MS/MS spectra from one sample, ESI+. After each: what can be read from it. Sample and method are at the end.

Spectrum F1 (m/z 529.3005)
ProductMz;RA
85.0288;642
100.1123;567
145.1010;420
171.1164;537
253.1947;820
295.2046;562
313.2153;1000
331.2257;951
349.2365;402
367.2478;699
C27H45O10+; most likely C27H44O10 as [M+H]+. No structure assigned. Class: Steroids and steroid derivatives. Collision energy 27.5.
Peaks: 85.0288 C4H5O2+; 145.1010 C11H13+; 171.1164 C13H15+; 253.1947 C19H25+; 349.2365 C21H33O4+ loss of C6H12O6; 367.2478 C21H35O5+ loss of C6H10O5

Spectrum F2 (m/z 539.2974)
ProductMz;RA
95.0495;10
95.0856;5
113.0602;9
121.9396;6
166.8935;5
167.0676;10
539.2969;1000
C30H44NaO7+; most likely C30H44O7 as [M+Na]+. No structure assigned. Collision energy 27.5.
Candidates for C30H44O7 [M+Na]+, with the chance of each: Adynerin, COC1CC(OC2CCC3(C)C(CCC45OC46CCC(C4=CC(=O)OC4)C6(C)CCC35)C2)OC(C)C1O 42%; Oleaside a, COC1CC(OC2CCC3(C)C(CCC45CCC(C6=CC(=O)OC6)C(C)(CCC43)C5=O)C2)OC(C)C1O 8%; COC1CC(OC2CCC3(C)C(CCC4C3CCC3(C)C(C5=CC(=O)OC5)=CCC43O)C2)OC(C)C1O 8%; COC1CC(OC2CCC3(C)C4=C(CCC3C2)C2(O)CCC(C3=CC(=O)OC3)C2(C)CC4)OC(C)C1O 5%; something else 37%
Peaks: 95.0495 C6H7O+; 95.0856 C7H11+; 113.0602 C6H9O2+; 167.0676 C7H12NaO3+; 539.2969 C30H44NaO7+ (precursor)

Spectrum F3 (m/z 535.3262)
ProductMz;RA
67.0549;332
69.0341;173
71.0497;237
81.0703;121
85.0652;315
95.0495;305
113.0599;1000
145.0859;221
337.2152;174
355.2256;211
C30H47O8+; most likely C30H46O8 as [M+H]+. No structure assigned. Class: Steroids and steroid derivatives. Collision energy 27.5.
Peaks: 67.0549 C5H7+; 69.0341 C4H5O+; 71.0497 C4H7O+; 81.0703 C6H9+; 85.0652 C5H9O+; 95.0495 C6H7O+; 113.0599 C6H9O2+; 145.0859 C7H13O3+

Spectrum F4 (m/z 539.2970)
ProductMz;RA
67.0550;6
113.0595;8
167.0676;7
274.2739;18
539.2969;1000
C30H44NaO7+; most likely C30H44O7 as [M+Na]+. No structure assigned. Collision energy 27.5.
Candidates for C30H44O7 [M+Na]+, with the chance of each: Adynerin, COC1CC(OC2CCC3(C)C(CCC45OC46CCC(C4=CC(=O)OC4)C6(C)CCC35)C2)OC(C)C1O 40%; Oleaside a, COC1CC(OC2CCC3(C)C(CCC45CCC(C6=CC(=O)OC6)C(C)(CCC43)C5=O)C2)OC(C)C1O 12%; COC1CC(OC2CCC3(C)C(CCC4C3CCC3(C)C(C5=CC(=O)OC5)=CCC43O)C2)OC(C)C1O 8%; COC1CC(OC2CCC3(C)C(CCC4C5C(O)C=C(C6=CC(=O)OC6)C5(C)CCC43)C2)OC(C)C1O 4%; something else 36%
Peaks: 67.0550 C5H7+; 113.0595 C6H9O2+; 167.0676 C7H12NaO3+; 539.2969 C30H44NaO7+ (precursor)

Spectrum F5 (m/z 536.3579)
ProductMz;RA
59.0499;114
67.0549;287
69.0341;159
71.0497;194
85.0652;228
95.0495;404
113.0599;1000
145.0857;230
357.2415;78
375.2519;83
[M+NH4]+ of C30H46O7; probably Somalin, COC1CC(OC2CCC3(C)C(CCC4C3CCC3(C)C(C5=CC(=O)OC5)CCC43O)C2)OC(C)C1O or a near isomer. Class: Steroids and steroid derivatives. Collision energy 27.5.
Candidates for C30H46O7 [M+NH4]+, with the chance of each: Somalin, COC1CC(OC2CCC3(C)C(CCC4C3CCC3(C)C(C5=CC(=O)OC5)CCC43O)C2)OC(C)C1O 37%; something else 63%
Peaks: 59.0499 C3H7O+; 67.0549 C5H7+; 69.0341 C4H5O+; 71.0497 C4H7O+; 85.0652 C5H9O+; 95.0495 C6H7O+; 113.0599 C6H9O2+; 145.0857 C7H13O3+; 357.2415 C23H33O3+ loss of C7H17NO4

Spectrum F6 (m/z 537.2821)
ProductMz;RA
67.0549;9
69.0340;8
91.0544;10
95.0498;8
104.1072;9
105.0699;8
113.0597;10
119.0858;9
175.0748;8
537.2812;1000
Best ion formula, uncertain: C30H42NaO7+. Collision energy 27.5.
Candidates for C30H42O7 [M+Na]+, with the chance of each: Laulimalide, C=C1CC(C)CC2CC=CC(CC=CC(=O)OC(C(O)C=CC3CC(C)=CCO3)CC3OC3C(O)C1)O2 12%; C=C1CC(C)CC2CC=CC(CC=CC(=O)OC(C(O)C=CC3C=C(C)CCO3)CC3OC3C(O)C1)O2 4%; something else 84%
Peaks: 67.0549 C5H7+; 69.0340 C4H5O+; 91.0544 C7H7+; 95.0498 C6H7O+; 105.0699 C8H9+; 113.0597 C6H9O2+; 119.0858 C9H11+; 175.0748 C11H11O2+; 537.2812 C30H42NaO7+ (precursor)

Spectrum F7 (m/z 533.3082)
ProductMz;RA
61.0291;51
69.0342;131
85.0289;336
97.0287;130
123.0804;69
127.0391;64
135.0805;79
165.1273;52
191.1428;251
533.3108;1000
Fragments with one fitting formula: 165.1273 C11H17O+, 135.0805 C9H11O+, 127.0391 C6H7O3+, 123.0804 C8H11O+, 97.0287 C5H5O2+, 85.0289 C4H5O2+. Collision energy 27.5.

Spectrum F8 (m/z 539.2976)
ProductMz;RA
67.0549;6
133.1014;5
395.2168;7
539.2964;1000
Best ion formula, uncertain: C30H44NaO7+. Collision energy 27.5.
Candidates for C30H44O7 [M+Na]+, with the chance of each: Adynerin, COC1CC(OC2CCC3(C)C(CCC45OC46CCC(C4=CC(=O)OC4)C6(C)CCC35)C2)OC(C)C1O 43%; COC1CC(OC2CCC3(C)C(CCC4C3CCC3(C)C(C5=CC(=O)OC5)=CCC43O)C2)OC(C)C1O 3%; something else 54%
Peaks: 67.0549 C5H7+; 133.1014 C10H13+; 539.2964 C30H44NaO7+ (precursor)

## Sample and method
Source given for the study: Crataegus pinnatifida
Mass spectrometer: Q Exactive
Title: Reference metabolome of Crataegus pinnatifida, several tissues, redundant spectra removed
